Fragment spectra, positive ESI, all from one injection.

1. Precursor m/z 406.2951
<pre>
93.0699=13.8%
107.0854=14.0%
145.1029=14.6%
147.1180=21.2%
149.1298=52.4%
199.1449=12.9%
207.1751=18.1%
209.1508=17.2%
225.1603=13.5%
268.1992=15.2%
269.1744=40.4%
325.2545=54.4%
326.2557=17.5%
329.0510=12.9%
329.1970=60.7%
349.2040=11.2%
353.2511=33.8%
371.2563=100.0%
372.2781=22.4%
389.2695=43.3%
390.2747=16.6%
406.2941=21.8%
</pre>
Ion formula C24H40NO4+; adduct and structure open. A better scan would help confirm this. Eluted at 5.1 min.

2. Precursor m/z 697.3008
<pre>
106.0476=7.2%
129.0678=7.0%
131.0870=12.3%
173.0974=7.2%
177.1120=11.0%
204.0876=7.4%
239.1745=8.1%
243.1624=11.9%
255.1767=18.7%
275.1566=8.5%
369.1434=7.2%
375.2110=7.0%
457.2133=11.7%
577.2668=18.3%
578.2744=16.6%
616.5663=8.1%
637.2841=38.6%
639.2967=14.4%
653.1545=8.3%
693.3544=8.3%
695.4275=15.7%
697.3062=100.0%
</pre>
Tentative composition C32H50NaO15+. A better scan would help confirm this. Eluted at 5.2 min.

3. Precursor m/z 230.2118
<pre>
85.1003=6.1% "C6H13+"
98.0626=3.8%
116.0232=4.0%
169.1616=6.5%
201.1650=5.7%
201.9396=4.4%
202.0872=3.2%
202.2153=66.5% "C12H28NO+ (loss of CO)"
212.2015=15.4% "C13H26NO+ (loss of H2O)"
212.2356=4.8%
213.2054=6.7%
230.2126=100.0% "C13H28NO2+ precursor"
</pre>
Likely formula C13H27NO2 ([M+H]+, ion C13H28NO2+). A better scan would help confirm this. Eluted at 5.2 min.

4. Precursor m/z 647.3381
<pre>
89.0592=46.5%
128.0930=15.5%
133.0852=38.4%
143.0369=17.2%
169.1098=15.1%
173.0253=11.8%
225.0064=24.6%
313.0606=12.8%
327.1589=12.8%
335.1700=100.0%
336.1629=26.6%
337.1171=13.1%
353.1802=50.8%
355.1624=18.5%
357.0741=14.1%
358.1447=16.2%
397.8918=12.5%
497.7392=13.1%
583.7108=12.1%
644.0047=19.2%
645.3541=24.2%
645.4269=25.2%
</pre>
Tentative composition C35H51O11+. A better scan would help confirm this. Eluted at 5.2 min.

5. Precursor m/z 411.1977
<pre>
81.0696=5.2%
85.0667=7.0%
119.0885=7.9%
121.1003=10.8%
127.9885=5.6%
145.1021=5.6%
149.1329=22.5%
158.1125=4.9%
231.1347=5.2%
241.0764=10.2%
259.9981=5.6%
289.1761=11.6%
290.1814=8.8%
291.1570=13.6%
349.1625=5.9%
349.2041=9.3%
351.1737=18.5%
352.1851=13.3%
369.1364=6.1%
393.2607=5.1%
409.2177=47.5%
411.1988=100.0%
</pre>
Ion formula C19H32NaO8+; adduct and structure open. A better scan would help confirm this. Eluted at 5.1 min.

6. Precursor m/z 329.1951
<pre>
93.0699=12.7% "C7H9+"
95.0865=4.8%
107.0860=16.6% "C8H11+"
121.1028=7.8%
149.1323=100.0% "C11H17+"
150.1360=13.9%
167.1445=4.6%
189.1650=4.3%
</pre>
Likely formula C17H28O6 ([M+H]+, ion C17H29O6+). A better scan would help confirm this. Eluted at 5.2 min.

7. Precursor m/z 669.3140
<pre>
83.0476=4.3% "C3H8NaO+"
87.0415=4.6%
89.0602=4.6% "C4H9O2+"
118.0830=5.3%
133.0860=12.5%
166.1020=6.0%
177.0223=4.9%
268.1668=5.0%
290.1431=4.4%
313.1866=4.4% "C13H29O8+"
357.1459=100.0%
358.1518=12.0%
359.1390=6.4%
387.9216=5.7%
405.1202=4.4%
409.1569=5.2% "C13H29O14+"
487.2908=6.1% "C25H43O9+"
489.3428=5.0%
571.3461=8.0%
587.4120=8.8%
606.3557=5.7%
666.3498=6.5%
</pre>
Tentative composition C31H50NaO14+. A better scan would help confirm this. Eluted at 5.2 min.

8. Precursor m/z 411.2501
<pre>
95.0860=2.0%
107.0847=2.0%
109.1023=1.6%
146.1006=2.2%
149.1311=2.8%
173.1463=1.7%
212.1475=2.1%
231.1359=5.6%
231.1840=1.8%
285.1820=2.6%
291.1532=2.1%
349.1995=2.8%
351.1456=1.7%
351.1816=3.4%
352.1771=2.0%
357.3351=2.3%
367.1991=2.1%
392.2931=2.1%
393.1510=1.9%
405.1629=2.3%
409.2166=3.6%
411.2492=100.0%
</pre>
Tentative composition C24H36NaO4+. A better scan would help confirm this. Eluted at 5.1 min.

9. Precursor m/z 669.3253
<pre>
75.0452=12.2%
89.0585=21.2% "C4H9O2+"
119.8708=13.5%
143.0358=11.2%
169.1544=10.6%
171.1449=12.2%
230.2133=10.9%
332.1875=11.5%
343.1279=10.9% "C21H20NaO3+"
346.1874=11.2% "C22H27NaO2+•"
357.1455=100.0%
358.1379=11.9% "C18H23NaO6+•"
358.1634=10.9% "C17H26O8+•"
489.3381=12.2% "C33H45O3+"
501.2936=10.6% "C31H42NaO4+"
533.3354=11.5%
613.3464=11.9%
658.8422=11.2%
666.2077=10.6%
666.3726=13.5%
667.3896=15.4%
669.3198=39.4% "C35H50NaO11+ precursor"
</pre>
Tentative composition C35H50NaO11+. This ion alone may not settle the call. Eluted at 5.2 min.

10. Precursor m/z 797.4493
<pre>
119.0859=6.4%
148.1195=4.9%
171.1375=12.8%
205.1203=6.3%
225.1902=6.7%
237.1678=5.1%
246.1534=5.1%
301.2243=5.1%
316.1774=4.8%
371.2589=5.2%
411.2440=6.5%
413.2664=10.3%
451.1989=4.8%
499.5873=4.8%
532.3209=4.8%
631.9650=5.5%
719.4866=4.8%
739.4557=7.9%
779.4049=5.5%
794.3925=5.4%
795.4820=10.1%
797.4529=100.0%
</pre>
Ion formula C36H70NaO17+; adduct and structure open. This ion alone may not settle the call. Eluted at 5.1 min.

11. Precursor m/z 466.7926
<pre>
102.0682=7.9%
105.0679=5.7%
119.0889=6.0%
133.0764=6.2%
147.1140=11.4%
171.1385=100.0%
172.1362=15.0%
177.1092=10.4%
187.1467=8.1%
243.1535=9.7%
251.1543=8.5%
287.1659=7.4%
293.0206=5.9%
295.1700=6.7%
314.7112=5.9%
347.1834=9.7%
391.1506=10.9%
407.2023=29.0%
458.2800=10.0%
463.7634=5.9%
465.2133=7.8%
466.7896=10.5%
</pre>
By mass alone: 171.1385 C10H19O2+. Eluted at 5.1 min.

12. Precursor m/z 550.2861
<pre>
119.0879=9.2%
131.0845=22.6% "C10H11+"
132.0917=12.1%
145.1018=20.2% "C11H13+"
147.1201=12.2%
171.1141=11.1%
173.1322=100.0% "C13H17+"
174.1385=14.9%
213.1664=9.2%
231.1727=16.7% "C16H23O+"
232.1827=10.0% "C16H24O+•"
233.1506=25.1%
411.2303=11.0%
413.2207=9.5%
433.2110=13.8% "C23H31NO7+•"
433.2339=12.1%
471.2555=25.3% "C24H39O9+ (loss of CH5NO3)"
473.2404=43.2%
474.2489=10.3%
493.2485=9.1%
547.3390=21.1%
548.3381=12.9%
</pre>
Tentative composition C25H44NO12+. A better scan would help confirm this. Eluted at 5.1 min.

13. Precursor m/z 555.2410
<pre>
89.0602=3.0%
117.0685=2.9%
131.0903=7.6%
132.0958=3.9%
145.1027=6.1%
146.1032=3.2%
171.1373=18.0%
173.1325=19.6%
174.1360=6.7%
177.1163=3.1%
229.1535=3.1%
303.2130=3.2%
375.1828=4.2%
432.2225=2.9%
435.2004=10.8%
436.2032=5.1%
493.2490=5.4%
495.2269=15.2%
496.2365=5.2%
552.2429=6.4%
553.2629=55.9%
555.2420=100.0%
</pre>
Tentative composition C25H40NaO12+. This ion alone may not settle the call. Eluted at 5.1 min.

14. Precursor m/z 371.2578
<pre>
107.0844=8.9% "C8H11+"
121.1023=7.7%
145.1026=20.4%
147.1180=28.4%
159.1160=9.9% "C12H15+"
161.1316=19.9% "C12H17+"
163.1461=8.1%
165.1300=7.6%
171.1184=8.5%
199.1499=10.4%
211.1502=14.8%
213.1671=11.5%
214.1711=9.6% "C16H22+•"
243.1308=7.4%
265.1950=8.2% "C20H25+"
307.2391=30.6%
317.2308=10.8%
325.2511=88.2% "C23H33O+ (loss of CH2O2)"
326.2555=22.7%
335.2364=18.7% "C24H31O+ (loss of 2 H2O)"
353.2449=19.7% "C24H33O2+ (loss of H2O)"
371.2574=100.0% "C24H35O3+ precursor"
</pre>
Ion formula C24H35O3+; adduct and structure open. A better scan would help confirm this. Eluted at 5.1 min.

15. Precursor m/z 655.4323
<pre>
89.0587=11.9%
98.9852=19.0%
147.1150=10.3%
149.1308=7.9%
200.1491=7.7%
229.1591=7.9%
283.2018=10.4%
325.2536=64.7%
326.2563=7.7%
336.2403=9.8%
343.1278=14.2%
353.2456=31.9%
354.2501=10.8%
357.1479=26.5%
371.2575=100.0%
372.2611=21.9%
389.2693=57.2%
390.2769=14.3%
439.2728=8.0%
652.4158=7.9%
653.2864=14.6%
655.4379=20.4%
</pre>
By mass alone: 89.0587 C4H9O2+. Eluted at 5.1 min.

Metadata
Organism or sample type: Homo sapiens
MS platform: maXis
Study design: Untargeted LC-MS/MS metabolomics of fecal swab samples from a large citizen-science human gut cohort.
Clinical group: unhealthy (not otherwise specified)
Extract: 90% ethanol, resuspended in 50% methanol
Material: feces
Title: AmericanGut3K dataset
